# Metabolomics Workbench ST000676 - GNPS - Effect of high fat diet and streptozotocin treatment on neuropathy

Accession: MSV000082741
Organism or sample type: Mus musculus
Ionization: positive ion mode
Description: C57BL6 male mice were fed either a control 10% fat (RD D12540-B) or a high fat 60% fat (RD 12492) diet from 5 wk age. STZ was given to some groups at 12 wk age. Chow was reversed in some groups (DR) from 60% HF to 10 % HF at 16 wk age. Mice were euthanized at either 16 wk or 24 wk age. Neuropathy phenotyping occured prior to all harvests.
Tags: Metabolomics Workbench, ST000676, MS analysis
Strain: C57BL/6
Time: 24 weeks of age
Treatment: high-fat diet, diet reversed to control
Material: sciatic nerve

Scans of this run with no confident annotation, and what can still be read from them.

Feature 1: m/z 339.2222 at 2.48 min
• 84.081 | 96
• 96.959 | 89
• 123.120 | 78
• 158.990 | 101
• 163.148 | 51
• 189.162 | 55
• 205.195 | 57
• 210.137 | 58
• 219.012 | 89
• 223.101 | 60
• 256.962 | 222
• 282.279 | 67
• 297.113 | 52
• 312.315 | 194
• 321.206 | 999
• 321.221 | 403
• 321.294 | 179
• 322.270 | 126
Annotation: Fragments with one fitting formula: 84.081 C5H10N+.

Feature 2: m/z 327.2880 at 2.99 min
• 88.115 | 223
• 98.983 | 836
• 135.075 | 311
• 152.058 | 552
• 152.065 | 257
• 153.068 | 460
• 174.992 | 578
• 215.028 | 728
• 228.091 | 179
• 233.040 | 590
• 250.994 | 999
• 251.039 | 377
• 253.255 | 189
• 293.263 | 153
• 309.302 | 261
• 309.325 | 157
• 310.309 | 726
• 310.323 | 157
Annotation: Unknown.

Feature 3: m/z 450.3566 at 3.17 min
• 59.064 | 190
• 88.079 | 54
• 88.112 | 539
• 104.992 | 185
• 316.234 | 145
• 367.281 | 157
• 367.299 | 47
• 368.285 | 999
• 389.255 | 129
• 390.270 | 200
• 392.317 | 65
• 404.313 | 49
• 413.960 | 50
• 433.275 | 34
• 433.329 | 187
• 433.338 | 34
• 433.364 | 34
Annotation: Neutral losses: NH3 to 433.329. Fragments with one fitting formula: 88.112 C5H14N+.

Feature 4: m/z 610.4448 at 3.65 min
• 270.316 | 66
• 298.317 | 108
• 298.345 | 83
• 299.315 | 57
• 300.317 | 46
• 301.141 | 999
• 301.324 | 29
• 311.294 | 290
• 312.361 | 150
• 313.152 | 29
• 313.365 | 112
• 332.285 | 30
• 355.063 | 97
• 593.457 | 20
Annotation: Tentatively the lipid PA 28:0 (C31H61O8P, [M+NH4]+). Confidence 0.55.
Assigned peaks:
  m/z 270.316 C18H40N+
  m/z 298.345 C20H44N+
  m/z 311.294 C20H39O2+
  m/z 312.361 C21H46N+

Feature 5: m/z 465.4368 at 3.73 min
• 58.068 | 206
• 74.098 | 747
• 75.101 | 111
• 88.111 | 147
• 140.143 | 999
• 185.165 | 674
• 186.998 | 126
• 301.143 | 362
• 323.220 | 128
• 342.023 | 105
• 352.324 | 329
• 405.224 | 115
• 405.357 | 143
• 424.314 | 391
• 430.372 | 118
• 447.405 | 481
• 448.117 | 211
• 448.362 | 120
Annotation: Fragments with one fitting formula: 140.143 C9H18N+, 88.111 C5H14N+.

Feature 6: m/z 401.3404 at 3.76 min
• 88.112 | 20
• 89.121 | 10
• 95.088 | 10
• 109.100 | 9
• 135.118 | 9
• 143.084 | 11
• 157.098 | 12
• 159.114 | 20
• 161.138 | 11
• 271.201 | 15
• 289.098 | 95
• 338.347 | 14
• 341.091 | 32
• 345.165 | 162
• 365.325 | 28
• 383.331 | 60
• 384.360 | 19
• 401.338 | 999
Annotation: Fragments with one fitting formula: 161.138 C6H17N4O+, 88.112 C5H14N+.

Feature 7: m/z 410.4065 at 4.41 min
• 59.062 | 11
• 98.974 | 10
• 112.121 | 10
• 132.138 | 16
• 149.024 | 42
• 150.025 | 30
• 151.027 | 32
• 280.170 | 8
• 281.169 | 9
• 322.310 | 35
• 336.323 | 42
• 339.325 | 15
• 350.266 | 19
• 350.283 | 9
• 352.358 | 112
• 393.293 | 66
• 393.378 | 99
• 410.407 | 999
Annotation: Neutral losses: NH3 to 393.378. Fragments with one fitting formula: 132.138 C7H18NO+.

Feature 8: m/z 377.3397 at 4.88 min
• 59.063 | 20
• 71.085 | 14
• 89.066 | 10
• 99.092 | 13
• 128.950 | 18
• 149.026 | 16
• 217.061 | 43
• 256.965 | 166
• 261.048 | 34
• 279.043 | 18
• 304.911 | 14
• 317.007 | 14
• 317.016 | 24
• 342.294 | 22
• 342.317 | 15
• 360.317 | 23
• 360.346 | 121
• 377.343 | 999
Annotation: Fragments with one fitting formula: 99.092 C5H11N2+, 71.085 C5H11+.

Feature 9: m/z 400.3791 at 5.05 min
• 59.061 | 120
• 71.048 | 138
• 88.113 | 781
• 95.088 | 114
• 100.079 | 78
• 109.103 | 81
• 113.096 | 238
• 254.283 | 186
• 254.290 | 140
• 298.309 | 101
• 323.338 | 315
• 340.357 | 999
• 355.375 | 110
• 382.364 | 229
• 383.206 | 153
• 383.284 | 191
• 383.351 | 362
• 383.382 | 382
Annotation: Neutral losses: NH3 to 383.351, C2H4O2 to 340.357. Fragments with one fitting formula: 59.061 C2H7N2+.

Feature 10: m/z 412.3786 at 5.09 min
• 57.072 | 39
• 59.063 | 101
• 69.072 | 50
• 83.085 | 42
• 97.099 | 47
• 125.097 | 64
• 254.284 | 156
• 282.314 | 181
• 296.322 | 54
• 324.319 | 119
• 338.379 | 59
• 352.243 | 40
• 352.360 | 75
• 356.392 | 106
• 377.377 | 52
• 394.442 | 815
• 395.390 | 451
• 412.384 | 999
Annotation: Fragments with one fitting formula: 125.097 C8H13O+, 83.085 C6H11+.

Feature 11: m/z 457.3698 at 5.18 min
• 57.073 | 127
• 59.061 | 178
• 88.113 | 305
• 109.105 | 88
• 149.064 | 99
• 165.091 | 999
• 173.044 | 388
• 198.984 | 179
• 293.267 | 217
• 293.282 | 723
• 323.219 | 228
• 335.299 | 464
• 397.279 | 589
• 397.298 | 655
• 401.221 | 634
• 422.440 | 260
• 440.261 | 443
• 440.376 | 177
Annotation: Fragments with one fitting formula: 88.113 C5H14N+, 59.061 C2H7N2+.

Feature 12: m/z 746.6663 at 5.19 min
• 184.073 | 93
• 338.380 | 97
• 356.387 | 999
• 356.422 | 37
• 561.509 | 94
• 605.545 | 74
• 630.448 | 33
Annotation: Tentative formulas, best first: C47H88NO5+ (score 0.52, explains 75%). Top candidate: [M+NH4]+ of C47H84O5. If C47H88NO5+: fragment formulas: 605.545 C39H73O4+, 356.387 C23H50NO+, 338.380 C23H48N+.

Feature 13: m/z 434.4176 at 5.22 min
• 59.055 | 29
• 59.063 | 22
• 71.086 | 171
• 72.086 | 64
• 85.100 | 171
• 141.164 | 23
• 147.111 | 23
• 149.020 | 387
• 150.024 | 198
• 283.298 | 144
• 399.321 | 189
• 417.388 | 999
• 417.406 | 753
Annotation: Neutral losses: NH3 to 417.388. Fragments with one fitting formula: 85.100 C6H13+, 71.086 C5H11+.

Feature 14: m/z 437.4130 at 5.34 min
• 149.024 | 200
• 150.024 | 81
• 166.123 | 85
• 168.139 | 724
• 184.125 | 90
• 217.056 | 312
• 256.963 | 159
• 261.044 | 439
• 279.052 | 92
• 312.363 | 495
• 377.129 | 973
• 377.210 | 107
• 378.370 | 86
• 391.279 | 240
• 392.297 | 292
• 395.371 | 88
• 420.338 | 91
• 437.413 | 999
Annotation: Fragments with one fitting formula: 168.139 C10H18NO+, 166.123 C10H16NO+.

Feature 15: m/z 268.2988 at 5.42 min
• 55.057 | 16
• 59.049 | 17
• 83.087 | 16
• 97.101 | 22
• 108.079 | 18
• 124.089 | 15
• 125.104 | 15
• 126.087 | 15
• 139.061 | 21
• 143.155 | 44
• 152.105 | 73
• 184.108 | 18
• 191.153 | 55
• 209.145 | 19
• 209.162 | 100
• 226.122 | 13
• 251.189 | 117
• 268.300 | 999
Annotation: Fragments with one fitting formula: 97.101 C7H13+, 59.049 C3H7O+.

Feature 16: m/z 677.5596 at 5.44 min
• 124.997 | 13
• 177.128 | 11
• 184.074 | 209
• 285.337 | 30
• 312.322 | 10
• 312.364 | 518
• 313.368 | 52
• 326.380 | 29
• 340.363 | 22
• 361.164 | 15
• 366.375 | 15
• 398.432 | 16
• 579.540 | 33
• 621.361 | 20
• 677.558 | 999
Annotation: Likely the lipid SM 32:0;O2 (C37H77N2O6P, [M+H]+). Confidence 0.84.
Assigned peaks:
  m/z 184.074 C5H15NO4P+
  m/z 312.364 C21H46N+
  m/z 677.558 C37H78N2O6P+ precursor

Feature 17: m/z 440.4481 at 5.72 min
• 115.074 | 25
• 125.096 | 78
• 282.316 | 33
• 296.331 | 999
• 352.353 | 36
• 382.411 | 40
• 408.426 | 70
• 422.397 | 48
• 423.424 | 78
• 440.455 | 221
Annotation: Ion formula probably C28H58NO2+. Confidence 0.74.
Assigned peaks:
  m/z 125.096 C8H13O+
  m/z 296.331 C20H42N+ (C8H16O2 lost)

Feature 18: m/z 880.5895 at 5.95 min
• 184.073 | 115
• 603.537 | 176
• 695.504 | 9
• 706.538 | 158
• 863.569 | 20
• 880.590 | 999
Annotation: Ion formula probably C45H87NO13P+. A better scan would help confirm this. Confidence 0.79.
Assigned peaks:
  m/z 184.073 C5H15NO4P+
  m/z 695.504 C40H71O9+ (C5H16NO4P lost)
  m/z 706.538 C38H77NO8P+ (C7H10O5 lost)
  m/z 863.569 C45H84O13P+ (NH3 lost)
  m/z 880.590 C45H87NO13P+ precursor

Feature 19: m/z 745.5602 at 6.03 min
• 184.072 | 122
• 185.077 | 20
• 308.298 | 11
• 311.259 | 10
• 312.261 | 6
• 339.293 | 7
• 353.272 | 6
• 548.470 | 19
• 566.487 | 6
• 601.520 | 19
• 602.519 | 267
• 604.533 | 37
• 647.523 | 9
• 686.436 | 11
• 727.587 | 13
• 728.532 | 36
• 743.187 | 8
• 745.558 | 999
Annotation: Ion formula probably C41H79NO8P+. What was isolated is the M+1 isotope of that ion. Confidence 0.60.

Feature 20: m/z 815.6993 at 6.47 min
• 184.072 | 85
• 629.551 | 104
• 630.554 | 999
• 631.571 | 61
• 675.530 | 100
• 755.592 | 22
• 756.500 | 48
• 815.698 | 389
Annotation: Ion formula probably C47H96N2O6P+.

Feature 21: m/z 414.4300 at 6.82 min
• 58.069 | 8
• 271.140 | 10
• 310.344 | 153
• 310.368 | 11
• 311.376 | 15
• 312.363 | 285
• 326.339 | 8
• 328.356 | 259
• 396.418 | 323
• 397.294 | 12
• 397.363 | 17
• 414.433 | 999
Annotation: Neutral losses: H2O to 396.418. Tentative formulas, best first: C26H56NO2+ (score 0.95, explains 57%). Top candidate: [M+H]+ of C26H55NO2. If C26H56NO2+: assigned ions: 396.418 C26H54NO+, 328.356 C21H46NO+, 312.363 C21H46N+.

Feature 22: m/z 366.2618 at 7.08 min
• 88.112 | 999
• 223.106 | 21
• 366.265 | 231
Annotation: Ion formula probably C21H36NO4+. Confidence 0.85.
Assigned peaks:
  m/z 88.112 C5H14N+
  m/z 366.265 C21H36NO4+ precursor

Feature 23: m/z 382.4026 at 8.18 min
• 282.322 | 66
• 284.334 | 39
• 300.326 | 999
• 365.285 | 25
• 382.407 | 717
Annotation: Tentative formulas, best first: C25H52NO+ (score 0.23, explains 57%).

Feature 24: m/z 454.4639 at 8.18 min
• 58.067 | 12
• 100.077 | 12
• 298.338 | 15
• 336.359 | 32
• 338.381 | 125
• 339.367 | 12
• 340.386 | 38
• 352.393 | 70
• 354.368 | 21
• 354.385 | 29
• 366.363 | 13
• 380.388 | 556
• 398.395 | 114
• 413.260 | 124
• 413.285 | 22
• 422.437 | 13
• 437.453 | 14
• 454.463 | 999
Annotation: Tentative formulas, best first: C29H60NO2+ (score 0.22, explains 33%).

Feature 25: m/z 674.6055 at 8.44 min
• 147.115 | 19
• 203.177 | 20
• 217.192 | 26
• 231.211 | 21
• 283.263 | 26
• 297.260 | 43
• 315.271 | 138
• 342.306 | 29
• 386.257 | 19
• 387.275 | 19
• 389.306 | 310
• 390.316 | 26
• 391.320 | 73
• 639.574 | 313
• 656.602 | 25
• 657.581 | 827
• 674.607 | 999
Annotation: Ion formula probably C43H80NO4+.
Assigned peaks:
  m/z 389.306 C25H41O3+
  m/z 391.320 C25H43O3+
  m/z 639.574 C43H75O3+ (H2O + NH3 lost)
  m/z 657.581 C43H77O4+ (NH3 lost)
  m/z 674.607 C43H80NO4+ precursor
